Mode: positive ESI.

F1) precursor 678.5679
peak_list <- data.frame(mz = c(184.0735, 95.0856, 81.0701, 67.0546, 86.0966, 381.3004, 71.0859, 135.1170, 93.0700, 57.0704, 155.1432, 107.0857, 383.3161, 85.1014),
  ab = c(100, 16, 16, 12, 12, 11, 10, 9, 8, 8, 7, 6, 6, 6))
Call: Fragments with one fitting formula: 155.1432 C10H19O+, 135.1170 C10H15+, 107.0857 C8H11+, 95.0856 C7H11+, 93.0700 C7H9+, 86.0966 C5H12N+, 85.1014 C6H13+, 81.0701 C6H9+, 71.0859 C5H11+, 67.0546 C5H7+, 57.0704 C4H9+. No confident formula. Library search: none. Retention time: 6.7 min.

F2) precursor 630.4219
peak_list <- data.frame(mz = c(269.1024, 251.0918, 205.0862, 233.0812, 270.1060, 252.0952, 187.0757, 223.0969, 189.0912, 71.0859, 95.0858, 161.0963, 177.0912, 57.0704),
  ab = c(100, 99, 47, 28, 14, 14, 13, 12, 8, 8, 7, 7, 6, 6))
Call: Fragments with one fitting formula: 95.0858 C7H11+, 71.0859 C5H11+, 57.0704 C4H9+. No confident formula. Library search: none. Retention time: 6.7 min.

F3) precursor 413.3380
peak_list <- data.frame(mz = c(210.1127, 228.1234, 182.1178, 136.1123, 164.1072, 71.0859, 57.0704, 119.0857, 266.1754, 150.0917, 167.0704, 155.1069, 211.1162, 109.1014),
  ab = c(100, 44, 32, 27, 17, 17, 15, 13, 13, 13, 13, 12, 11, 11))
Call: Ion formula probably C23H45N2O4+. Retention time: 6.7 min.
Peaks: 228.1234: C11H18NO4+; 210.1127: C11H16NO3+; 182.1178: C10H16NO2+; 167.0704: C9H11O3+; 164.1072: C10H14NO+; 155.1069: C9H15O2+; 150.0917: C9H12NO+; 136.1123: C9H14N+; 119.0857: C9H11+; 109.1014: C8H13+; 71.0859: C5H11+; 57.0704: C4H9+

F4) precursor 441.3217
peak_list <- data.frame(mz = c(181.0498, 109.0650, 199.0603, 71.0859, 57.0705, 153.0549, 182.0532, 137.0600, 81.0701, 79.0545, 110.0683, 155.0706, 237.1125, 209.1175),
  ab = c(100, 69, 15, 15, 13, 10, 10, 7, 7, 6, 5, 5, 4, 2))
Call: Ion formula probably C25H45O6+. Retention time: 6.7 min.
Possible structures for C25H44O6 [M+H]+ (probability): 3,4-bis(2-ethylhexoxycarbonyl)cyclohexane-1-carboxylic acid, CCCCC(CC)COC(=O)C1CCC(C(=O)O)CC1C(=O)OCC(CC)CCCC 9%; 3,5-bis(2-ethylhexoxycarbonyl)cyclohexane-1-carboxylic acid, CCCCC(CC)COC(=O)C1CC(C(=O)O)CC(C(=O)OCC(CC)CCCC)C1 5%; 2,5-bis(2-ethylhexoxycarbonyl)cyclohexane-1-carboxylic acid, CCCCC(CC)COC(=O)C1CCC(C(=O)OCC(CC)CCCC)C(C(=O)O)C1 5%; CC(C)CCCCCOC(=O)C1CCC(C(=O)O)CC1C(=O)OCCCCCC(C)C 4%; 3,4-bis(octoxycarbonyl)cyclohexane-1-carboxylic acid, CCCCCCCCOC(=O)C1CCC(C(=O)O)CC1C(=O)OCCCCCCCC 3%; something else 74%
Peaks: 237.1125: C13H17O4+; 199.0603: C9H11O5+; 181.0498: C9H9O4+; 155.0706: C8H11O3+; 153.0549: C8H9O3+; 137.0600: C8H9O2+; 109.0650: C7H9O+; 81.0701: C6H9+; 79.0545: C6H7+; 71.0859: C5H11+; 57.0705: C4H9+

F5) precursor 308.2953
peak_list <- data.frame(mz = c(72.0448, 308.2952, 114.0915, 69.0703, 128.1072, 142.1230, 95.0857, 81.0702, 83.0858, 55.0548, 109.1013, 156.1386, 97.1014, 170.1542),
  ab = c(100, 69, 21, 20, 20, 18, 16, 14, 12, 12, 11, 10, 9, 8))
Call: Tentatively the lipid FA 18:2 amide of dimethylamine (C20H37NO, [M+H]+). Retention time: 6.7 min.
Peaks: 308.2952: C20H38NO+ precursor; 170.1542: C10H20NO+; 156.1386: C9H18NO+; 142.1230: C8H16NO+; 128.1072: C7H14NO+; 114.0915: C6H12NO+; 109.1013: C8H13+; 97.1014: C7H13+; 95.0857: C7H11+; 83.0858: C6H11+; 81.0702: C6H9+; 72.0448: C3H6NO+; 69.0703: C5H9+; 55.0548: C4H7+

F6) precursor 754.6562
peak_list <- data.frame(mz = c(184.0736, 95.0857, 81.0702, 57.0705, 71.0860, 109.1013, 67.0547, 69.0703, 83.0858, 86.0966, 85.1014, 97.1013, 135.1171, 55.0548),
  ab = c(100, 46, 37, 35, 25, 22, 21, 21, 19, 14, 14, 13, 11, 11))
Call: Fragments with one fitting formula: 135.1171 C10H15+, 109.1013 C8H13+, 97.1013 C7H13+, 95.0857 C7H11+, 86.0966 C5H12N+, 85.1014 C6H13+, 83.0858 C6H11+, 81.0702 C6H9+, 71.0860 C5H11+, 69.0703 C5H9+, 67.0547 C5H7+, 57.0705 C4H9+. No confident formula. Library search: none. Retention time: 6.7 min.

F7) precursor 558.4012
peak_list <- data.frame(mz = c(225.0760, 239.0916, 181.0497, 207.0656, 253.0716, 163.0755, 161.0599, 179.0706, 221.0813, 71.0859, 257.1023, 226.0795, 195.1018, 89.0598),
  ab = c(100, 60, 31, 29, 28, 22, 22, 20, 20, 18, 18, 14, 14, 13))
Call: Likely formula C30H52O8 ([M+NH4]+, ion C30H56NO8+). This scan alone may not settle the call. Retention time: 6.7 min.
Peaks: 257.1023: C12H17O6+; 253.0716: C12H13O6+; 239.0916: C12H15O5+; 225.0760: C11H13O5+; 221.0813: C12H13O4+; 207.0656: C11H11O4+; 195.1018: C11H15O3+; 181.0497: C9H9O4+; 179.0706: C10H11O3+; 163.0755: C10H11O2+; 161.0599: C10H9O2+; 71.0859: C5H11+

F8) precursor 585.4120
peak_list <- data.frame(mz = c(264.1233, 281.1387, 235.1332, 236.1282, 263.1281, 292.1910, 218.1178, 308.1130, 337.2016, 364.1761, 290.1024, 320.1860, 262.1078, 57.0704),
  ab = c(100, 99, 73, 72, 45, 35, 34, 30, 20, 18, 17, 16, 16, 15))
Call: Formula candidates: C31H57N2O8+ 0.75. If C31H57N2O8+: assigned ions: 337.2016 C19H29O5+, 320.1860 C18H26NO4+, 308.1130 C15H18NO6+, 292.1910 C17H26NO3+, 290.1024 C15H16NO5+, 281.1387 C15H21O5+, 264.1233 C14H18NO4+, 263.1281 C15H19O4+, 262.1078 C14H16NO4+, 236.1282 C13H18NO3+, 235.1332 C14H19O3+, 218.1178 C13H16NO2+, 57.0704 C4H9+. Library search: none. Retention time: 6.7 min.

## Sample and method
Sample origin: Mus musculus
Acquired on: Q Exactive
This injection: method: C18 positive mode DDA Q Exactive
Title: Maternal Infant Mouse Antibiotics
Tags: antibiotics, milk
Repository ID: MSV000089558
